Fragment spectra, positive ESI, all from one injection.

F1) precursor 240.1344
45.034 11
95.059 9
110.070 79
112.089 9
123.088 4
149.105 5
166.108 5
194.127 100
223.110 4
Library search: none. Formula: undetermined. Losses from the precursor: CH2O2 to 194.127. Fragments with one fitting formula: 45.034 C2H5O+. RT = 24.3 min

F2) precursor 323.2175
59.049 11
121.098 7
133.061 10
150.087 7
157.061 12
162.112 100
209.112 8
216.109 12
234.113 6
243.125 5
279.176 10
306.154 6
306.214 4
Tentatively Carnitine, C[N+](C)(C)CC(O)CC(=O)O (C7H15NO3, [2M+H]+). Another ion of the same compound would help confirm this. Estimated probability 0.55. RT = 24.2 min.
Assigned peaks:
  209.112 = C7H17N2O5+
  162.112 = C7H16NO3+
  157.061 = C6H9N2O3+
  133.061 = C4H9N2O3+
  121.098 = C4H13N2O2+
  59.049 = C3H7O+

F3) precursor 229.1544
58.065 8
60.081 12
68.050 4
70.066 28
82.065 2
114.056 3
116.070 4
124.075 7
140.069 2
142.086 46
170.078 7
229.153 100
Tentatively Tmap, CC(C(=O)N1CCCC1C(=O)[O-])[N+](C)(C)C (C11H21N2O3, [M]+). Class: Carboxylic acids and derivatives. Estimated probability 0.70. RT = 24.2 min.
Candidates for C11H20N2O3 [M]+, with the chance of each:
  Tmap, CC(C(=O)N1CCCC1C(=O)[O-])[N+](C)(C)C, p=70%
  something else, p=30%
Assigned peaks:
  229.153 = C11H21N2O3+ (precursor)
  142.086 = C7H12NO2+ (loss of C4H9NO)
  124.075 = C7H10NO+
  116.070 = C5H10NO2+
  114.056 = C5H8NO2+
  82.065 = C5H8N+
  70.066 = C4H8N+
  68.050 = C4H6N+
  60.081 = C3H10N+
  58.065 = C3H8N+

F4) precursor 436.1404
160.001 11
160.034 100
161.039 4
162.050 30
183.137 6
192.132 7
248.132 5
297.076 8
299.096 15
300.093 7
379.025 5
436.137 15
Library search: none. Formula: undetermined. RT = 23.8 min

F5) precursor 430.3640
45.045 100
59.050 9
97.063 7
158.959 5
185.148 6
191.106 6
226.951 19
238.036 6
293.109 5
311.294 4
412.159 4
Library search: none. Tentative formulas, best first: C23H48N3O4+ (score 0.14, explains 36%). RT = 24.0 min

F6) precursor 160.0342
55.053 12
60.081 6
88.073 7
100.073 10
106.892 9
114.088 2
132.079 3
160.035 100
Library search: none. Formula: undetermined. RT = 23.7 min

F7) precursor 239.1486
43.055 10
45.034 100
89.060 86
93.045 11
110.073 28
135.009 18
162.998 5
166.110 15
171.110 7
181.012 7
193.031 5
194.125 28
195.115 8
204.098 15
Tentatively pentaethylene glycol, OCCOCCOCCOCCOCCO (C10H22O6, [M+H]+). Estimated probability 0.51. RT = 24.1 min.
Candidates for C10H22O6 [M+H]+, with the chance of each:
  pentaethylene glycol, OCCOCCOCCOCCOCCO, p=51%
  something else, p=49%
Assigned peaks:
  89.060 = C4H9O2+
  45.034 = C2H5O+
  43.055 = C3H7+

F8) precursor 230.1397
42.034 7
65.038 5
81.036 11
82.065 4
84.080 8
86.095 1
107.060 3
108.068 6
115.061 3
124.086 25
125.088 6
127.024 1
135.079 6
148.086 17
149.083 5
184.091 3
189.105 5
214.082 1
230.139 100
Composition C12H16N5+; not identified further. Class: Diazines. This scan alone may not settle the call. Estimated probability 0.91. RT = 24.6 min.
Assigned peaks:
  230.139 = C12H16N5+ (precursor)
  149.083 = C7H9N4+ (loss of C5H7N)
  148.086 = C8H10N3+ (loss of C4H6N2)
  135.079 = C7H9N3+•
  124.086 = C6H10N3+
  108.068 = C6H8N2+•
  107.060 = C6H7N2+
  84.080 = C5H10N+
  82.065 = C5H8N+
  65.038 = C5H5+
  42.034 = C2H4N+

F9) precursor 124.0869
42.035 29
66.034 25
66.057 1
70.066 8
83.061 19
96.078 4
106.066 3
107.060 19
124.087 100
Composition C6H10N3+; not identified further. Estimated probability 1.00. RT = 24.1 min.
Assigned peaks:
  124.087 = C6H10N3+ (precursor)
  107.060 = C6H7N2+ (loss of NH3)
  83.061 = C4H7N2+ (loss of C2H3N)
  66.034 = C4H4N+ (loss of C2H6N2)

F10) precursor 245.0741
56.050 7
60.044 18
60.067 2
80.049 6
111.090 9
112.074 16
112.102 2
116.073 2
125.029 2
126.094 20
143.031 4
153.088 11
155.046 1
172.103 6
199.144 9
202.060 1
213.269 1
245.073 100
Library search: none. Formula: undetermined. Fragments with one fitting formula: 80.049 C5H6N+, 60.044 C2H6NO+, 56.050 C3H6N+. RT = 24.7 min

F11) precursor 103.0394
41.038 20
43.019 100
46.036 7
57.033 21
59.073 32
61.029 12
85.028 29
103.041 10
Composition C4H7O3+; not identified further. This scan alone may not settle the call. RT = 23.9 min

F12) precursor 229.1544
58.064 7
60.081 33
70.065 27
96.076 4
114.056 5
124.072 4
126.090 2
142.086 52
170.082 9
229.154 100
Likely Tmap, CC(C(=O)N1CCCC1C(=O)[O-])[N+](C)(C)C (C11H21N2O3, [M]+). Class: Carboxylic acids and derivatives. Estimated probability 0.70. RT = 23.6 min.
Candidates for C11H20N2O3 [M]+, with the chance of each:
  Tmap, CC(C(=O)N1CCCC1C(=O)[O-])[N+](C)(C)C, p=70%
  something else, p=30%
Assigned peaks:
  229.154 = C11H21N2O3+ (precursor)
  142.086 = C7H12NO2+ (loss of C4H9NO)
  114.056 = C5H8NO2+
  70.065 = C4H8N+ pyrrolinium (proline/pyrrolidine immonium)
  60.081 = C3H10N+ protonated trimethylamine
  58.064 = C3H8N+

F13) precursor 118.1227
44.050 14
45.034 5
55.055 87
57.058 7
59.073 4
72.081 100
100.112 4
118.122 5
Likely N,N-Diethylethanolamine, CCN(CC)CCO (C6H15NO, [M+H]+). Class: Organonitrogen compounds. This scan alone may not settle the call. Estimated probability 0.74. RT = 24.1 min.
Candidates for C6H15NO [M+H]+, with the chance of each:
  N,N-Diethylethanolamine, CCN(CC)CCO, p=74%
  something else, p=26%
Assigned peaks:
  118.122 = C6H16NO+ (precursor)
  100.112 = C6H14N+ (loss of H2O)
  72.081 = C4H10N+ (loss of C2H6O)
  55.055 = C4H7+ (loss of C2H9NO)
  45.034 = C2H5O+ (loss of C4H11N)
  44.050 = C2H6N+ (loss of C4H10O)

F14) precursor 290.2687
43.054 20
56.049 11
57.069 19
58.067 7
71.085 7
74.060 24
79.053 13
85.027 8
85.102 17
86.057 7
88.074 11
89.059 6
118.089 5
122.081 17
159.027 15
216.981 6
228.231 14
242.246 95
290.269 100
C16H36NO3+; most likely C16H35NO3 as [M+H]+. No structure assigned. This scan alone may not settle the call. Estimated probability 0.78. RT = 24.7 min.
Candidates, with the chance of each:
  hydroxyhexadecanoate, CCCCCCCCCCCCCCC(O)C(=O)O as [M+NH4]+, p=12%
  N,N-bis(2-hydroxyethyl)dodecan-1-amine oxide, CCCCCCCCCCCC[N+]([O-])(CCO)CCO as [M+H]+, p=3%
  something else, p=85%
Assigned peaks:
  290.269 = C16H36NO3+ (precursor)
  228.231 = C14H30NO+ (loss of C2H6O2)
  122.081 = C4H12NO3+
  85.102 = C6H13+
  79.053 = C6H7+
  74.060 = C3H8NO+
  71.085 = C5H11+
  57.069 = C4H9+
  56.049 = C3H6N+
  43.054 = C3H7+

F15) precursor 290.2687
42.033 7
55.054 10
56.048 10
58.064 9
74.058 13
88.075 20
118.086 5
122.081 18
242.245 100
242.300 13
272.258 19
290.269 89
Composition C16H36NO3+; not identified further. This scan alone may not settle the call. RT = 23.9 min

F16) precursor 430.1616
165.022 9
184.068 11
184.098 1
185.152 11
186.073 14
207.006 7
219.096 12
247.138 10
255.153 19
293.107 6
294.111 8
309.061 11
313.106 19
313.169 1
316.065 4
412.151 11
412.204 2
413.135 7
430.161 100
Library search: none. Tentative formulas, best first: C16H29N3NaO7S+ (score 0.65, explains 92%). The first would be C16H29N3O7S as [M+Na]+. Assuming C16H29N3NaO7S+: fragments: 413.135 C16H26N2NaO7S+, 412.151 C16H27N3NaO6S+, 313.169 C13H29O6S+, 313.106 C10H21N2O7S+, 294.111 C10H20N3O5S+, 219.096 C8H15N2O5+, 186.073 C6H13NNaO4+, 184.068 C5H11N3NaO3+, 165.022 C5H9O4S+. Losses from the precursor: NH3 to 413.135, H2O to 412.151. RT = 24.1 min

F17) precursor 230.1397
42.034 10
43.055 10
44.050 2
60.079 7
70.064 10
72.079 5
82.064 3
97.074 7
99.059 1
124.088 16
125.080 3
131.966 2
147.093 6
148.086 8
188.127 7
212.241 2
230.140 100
Composition C12H16N5+; not identified further. Class: Diazines. This scan alone may not settle the call. Estimated probability 0.92. RT = 24.0 min.
Assigned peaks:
  230.140 = C12H16N5+ (precursor)
  148.086 = C8H10N3+ (loss of C4H6N2)
  124.088 = C6H10N3+
  82.064 = C5H8N+
  44.050 = C2H6N+
  43.055 = C3H7+
  42.034 = C2H4N+

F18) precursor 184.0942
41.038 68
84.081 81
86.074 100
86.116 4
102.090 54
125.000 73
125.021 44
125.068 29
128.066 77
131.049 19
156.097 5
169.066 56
Tentative composition C7H15NNaO3+. This scan alone may not settle the call. Some main peaks are unassigned, so the spectrum may be mixed. RT = 23.9 min

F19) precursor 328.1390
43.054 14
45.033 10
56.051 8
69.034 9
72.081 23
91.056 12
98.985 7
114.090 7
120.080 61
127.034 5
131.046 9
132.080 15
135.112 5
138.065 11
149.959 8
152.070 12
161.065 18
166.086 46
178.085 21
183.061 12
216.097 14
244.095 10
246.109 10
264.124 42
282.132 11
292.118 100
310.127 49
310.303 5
C15H22NO7+; most likely C15H21NO7 as [M+H]+. No structure assigned. Estimated probability 0.82. RT = 24.8 min.
Assigned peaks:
  310.127 = C15H20NO6+ (loss of H2O)
  292.118 = C15H18NO5+ (loss of 2 H2O)
  282.132 = C14H20NO5+ (loss of CH2O2)
  244.095 = C11H16O6+•
  166.086 = C9H12NO2+
  152.070 = C8H10NO2+
  120.080 = C8H10N+
  72.081 = C4H10N+
  69.034 = C4H5O+
  45.033 = C2H5O+
  43.054 = C3H7+

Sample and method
Sample origin: Homo sapiens
MS platform: 6545 Q-TOF LC/MS
Dose: 12 uL injection
Study: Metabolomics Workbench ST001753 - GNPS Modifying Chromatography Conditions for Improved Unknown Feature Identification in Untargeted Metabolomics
Keywords: GNPS
Repository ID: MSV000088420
